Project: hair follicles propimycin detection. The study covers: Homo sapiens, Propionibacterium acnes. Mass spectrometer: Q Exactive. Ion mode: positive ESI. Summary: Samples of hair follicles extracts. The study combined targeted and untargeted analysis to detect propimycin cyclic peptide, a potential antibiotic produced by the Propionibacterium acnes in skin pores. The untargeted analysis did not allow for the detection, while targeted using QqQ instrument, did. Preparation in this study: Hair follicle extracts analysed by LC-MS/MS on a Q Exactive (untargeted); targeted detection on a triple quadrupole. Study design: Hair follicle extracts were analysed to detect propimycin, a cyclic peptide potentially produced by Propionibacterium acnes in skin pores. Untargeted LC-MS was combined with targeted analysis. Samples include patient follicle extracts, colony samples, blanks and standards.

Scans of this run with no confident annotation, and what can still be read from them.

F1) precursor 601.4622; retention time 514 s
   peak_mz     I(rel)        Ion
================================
  601.4633        999 precursor
  286.2783         14
  283.2628        105 C18H35O2+
  269.2476         27 C17H33O2+
  255.2315         25 C16H31O2+
  227.2009         35 C14H27O2+
  135.1182         15
  109.1023         11
   95.0856         21   C7H11+
   81.0699         20    C6H9+
ID: Ion formula probably C32H66NaO8+. Another ion of the same compound would help confirm this. Confidence 0.70.

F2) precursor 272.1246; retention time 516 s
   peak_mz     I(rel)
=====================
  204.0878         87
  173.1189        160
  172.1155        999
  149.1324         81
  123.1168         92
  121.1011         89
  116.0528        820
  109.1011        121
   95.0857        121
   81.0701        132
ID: Ranked ion formulas (unconfirmed): C12H22N3S2+ 0.11. Fragments with one fitting formula: 149.1324 C11H17+, 109.1011 C8H13+, 95.0857 C7H11+, 81.0701 C6H9+.

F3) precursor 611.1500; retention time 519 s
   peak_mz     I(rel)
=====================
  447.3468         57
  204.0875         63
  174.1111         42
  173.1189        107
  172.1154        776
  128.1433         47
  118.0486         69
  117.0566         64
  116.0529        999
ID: No annotation.

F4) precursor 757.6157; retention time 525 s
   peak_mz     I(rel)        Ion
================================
  757.6161        999 precursor
  572.3969          6
  299.0655          6
   97.1021          7   C7H13+
   95.0864         14   C7H11+
   91.0581          6
   81.0704          9    C6H9+
ID: Ion C42H86NaO9+, likely [M+Na]+ of C42H86O9; structure open. Class: Organooxygen compounds. Another ion of the same compound would help confirm this. Confidence 0.77.

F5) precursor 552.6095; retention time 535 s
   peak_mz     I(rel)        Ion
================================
  552.6080        999 precursor
  536.5422         99
  534.5976         66 C37H76N+ (H2O lost)
  297.3340        105
  296.3306        361 C20H42N+
  109.1013         47   C8H13+
   97.1012         62   C7H13+
   95.0857         87   C7H11+
   83.0858         49   C6H11+
   81.0701         75    C6H9+
ID: Ion formula probably C37H78NO+. A better scan would help confirm this. Confidence 0.69.

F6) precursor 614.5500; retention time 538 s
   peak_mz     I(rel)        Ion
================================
  614.5485        999 precursor
  580.5379        110
  579.5349        171
  341.3055         81 C21H41O3+
  327.2896        129 C20H39O3+
  313.2731         71 C19H37O3+
  109.1013         70   C8H13+
   95.0866        109   C7H11+
   85.1022         77   C6H13+
   81.0701         88    C6H9+
ID: Ion formula probably C38H73NNaO3+. Another ion of the same compound would help confirm this. Confidence 0.66.

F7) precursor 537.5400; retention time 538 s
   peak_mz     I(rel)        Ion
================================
  300.3161         45
  299.3054        244 C18H39N2O+
  296.2943         84 C19H38NO+
  283.2823        205
  282.2784        999 C18H36NO+
  282.2495         46
  281.2948        264 C18H37N2+
  109.1013         47   C8H13+
   95.0856         71   C7H11+
   81.0701         51    C6H9+
ID: [M+H]+ of C34H68N2O2; a weak lead is N-[2-(hexadecanoylamino)ethyl]hexadecanamide, CCCCCCCCCCCCCCCC(=O)NCCNC(=O)CCCCCCCCCCCCCCC or something close to it. Class: Fatty Acyls. Confidence 0.69.
Chance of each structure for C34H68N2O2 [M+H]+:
- N-[2-(hexadecanoylamino)ethyl]hexadecanamide, CCCCCCCCCCCCCCCC(=O)NCCNC(=O)CCCCCCCCCCCCCCC 69%
- none of these 31%

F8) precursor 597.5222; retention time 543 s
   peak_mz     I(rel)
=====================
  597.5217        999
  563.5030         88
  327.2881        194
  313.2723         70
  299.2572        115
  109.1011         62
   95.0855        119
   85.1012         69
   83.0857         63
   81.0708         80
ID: Fragments with one fitting formula: 109.1011 C8H13+, 95.0855 C7H11+, 85.1012 C6H13+, 83.0857 C6H11+, 81.0708 C6H9+.

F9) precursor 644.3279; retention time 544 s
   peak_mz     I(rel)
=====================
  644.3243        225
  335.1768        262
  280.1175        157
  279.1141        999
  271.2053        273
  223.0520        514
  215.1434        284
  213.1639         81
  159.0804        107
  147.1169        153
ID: Fragments with one fitting formula: 147.1169 C11H15+.

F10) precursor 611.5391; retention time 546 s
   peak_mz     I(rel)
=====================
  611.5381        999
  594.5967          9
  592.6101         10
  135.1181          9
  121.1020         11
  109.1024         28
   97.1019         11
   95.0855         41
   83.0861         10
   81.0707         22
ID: Fragments with one fitting formula: 97.1019 C7H13+, 95.0855 C7H11+, 83.0861 C6H11+, 81.0707 C6H9+.

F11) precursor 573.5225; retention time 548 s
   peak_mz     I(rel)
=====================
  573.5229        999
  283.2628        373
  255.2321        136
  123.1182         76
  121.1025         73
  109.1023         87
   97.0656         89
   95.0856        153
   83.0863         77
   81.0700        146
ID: Ranked ion formulas (unconfirmed): C38H69O3+ 0.48. Fragments with one fitting formula: 97.0656 C6H9O+, 95.0856 C7H11+, 83.0863 C6H11+, 81.0700 C6H9+.

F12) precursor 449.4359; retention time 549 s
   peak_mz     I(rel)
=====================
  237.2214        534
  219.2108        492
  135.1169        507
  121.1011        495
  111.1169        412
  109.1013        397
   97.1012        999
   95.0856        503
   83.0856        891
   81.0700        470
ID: Ranked ion formulas (unconfirmed): C30H57O2+ 0.63. If C30H57O2+: assigned ions: 237.2214 C16H29O+, 219.2108 C16H27+, 111.1169 C8H15+, 109.1013 C8H13+, 97.1012 C7H13+, 95.0856 C7H11+, 83.0856 C6H11+, 81.0700 C6H9+.

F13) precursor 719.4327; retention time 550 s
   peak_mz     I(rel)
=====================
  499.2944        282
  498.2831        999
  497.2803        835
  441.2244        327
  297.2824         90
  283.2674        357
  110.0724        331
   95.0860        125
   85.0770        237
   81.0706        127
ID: Fragments with one fitting formula: 95.0860 C7H11+, 85.0770 C4H9N2+, 81.0706 C6H9+.

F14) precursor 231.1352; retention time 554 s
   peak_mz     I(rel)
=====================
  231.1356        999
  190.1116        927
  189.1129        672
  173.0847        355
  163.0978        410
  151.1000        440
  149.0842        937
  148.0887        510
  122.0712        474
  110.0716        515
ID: Ion formula C11H15N6+; adduct and structure open. Another ion of the same compound would help confirm this.

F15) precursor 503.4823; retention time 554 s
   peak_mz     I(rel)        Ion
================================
  135.1184        544
  123.1179        310
  121.1011        532
  111.1168        417   C8H15+
  109.1012        778   C8H13+
   97.1012        671   C7H13+
   95.0855        999   C7H11+
   93.0708        349    C7H9+
   83.0857        626   C6H11+
   81.0700        872    C6H9+
ID: Tentatively the lipid FA 34:3 (C34H62O2, [M+H]+). Confidence 0.50.
